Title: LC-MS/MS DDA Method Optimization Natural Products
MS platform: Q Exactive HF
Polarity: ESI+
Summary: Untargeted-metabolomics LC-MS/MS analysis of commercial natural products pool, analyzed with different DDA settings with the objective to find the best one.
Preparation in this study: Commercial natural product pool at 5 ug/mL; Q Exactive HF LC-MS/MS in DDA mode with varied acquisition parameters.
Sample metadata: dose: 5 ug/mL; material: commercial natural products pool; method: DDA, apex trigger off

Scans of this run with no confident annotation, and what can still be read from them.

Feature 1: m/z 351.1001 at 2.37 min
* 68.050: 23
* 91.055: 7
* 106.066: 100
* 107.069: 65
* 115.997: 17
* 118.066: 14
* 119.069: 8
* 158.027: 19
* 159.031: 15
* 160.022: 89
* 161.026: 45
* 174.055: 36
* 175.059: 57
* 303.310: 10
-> Best ion formula, uncertain: C16H17FN3O3S+. What was isolated is the M+1 isotope of that ion.

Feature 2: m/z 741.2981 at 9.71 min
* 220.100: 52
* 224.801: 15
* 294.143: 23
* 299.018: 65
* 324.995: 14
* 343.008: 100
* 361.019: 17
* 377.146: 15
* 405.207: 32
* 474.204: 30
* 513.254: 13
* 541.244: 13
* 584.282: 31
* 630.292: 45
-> Formula candidates: C36H45N4O13+ (score 0.08, explains 88%).

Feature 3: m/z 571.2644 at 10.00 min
* 81.070: 4 <C6H9+>
* 95.086: 5 <C7H11+>
* 124.037: 30 <C4H7NNaO2+>
* 137.133: 3
* 158.021: 3
* 183.138: 9 <C11H19O2+>
* 186.016: 100 <C8H5NNaO3+>
* 205.119: 4 <C8H17N2O4+>
* 287.064: 12 <C12H12N2NaO5+>
* 307.188: 36
* 408.236: 55 <C20H35NNaO6+ (C8H5NO3 lost)>
* 571.265: 6 <C28H40N2NaO9+ precursor>
-> Tentatively Antimycin A, CCCCCCC1C(=O)OC(C)C(NC(=O)c2cccc(NC=O)c2O)C(=O)OC(C)C1OC(=O)CC(C)C (C28H40N2O9, [M+Na]+). Likely class: Benzene and substituted derivatives.
Structure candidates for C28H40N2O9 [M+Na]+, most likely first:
- Antimycin A, CCCCCCC1C(=O)OC(C)C(NC(=O)c2cccc(NC=O)c2O)C(=O)OC(C)C1OC(=O)CC(C)C: 65%
- Antimycin A1a, CCCCCCC1C(=O)OC(C)C(NC(=O)c2cccc(NC=O)c2O)C(=O)OC(C)C1OC(=O)C(C)CC: 14%
- CCCCCCC1C(=O)OC(C)C(NC(=O)c2cccc(NC=O)c2O)C(=O)OC(C)C1C(C)(CC)C(=O)O: 3%
- other: 18%

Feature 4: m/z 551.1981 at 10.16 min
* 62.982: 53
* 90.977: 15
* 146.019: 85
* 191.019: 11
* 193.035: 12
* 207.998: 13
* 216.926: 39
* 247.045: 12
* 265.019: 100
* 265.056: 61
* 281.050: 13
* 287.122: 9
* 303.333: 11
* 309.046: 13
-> Formula candidates: C24H39O10S2+ (score 0.20, explains 71%).
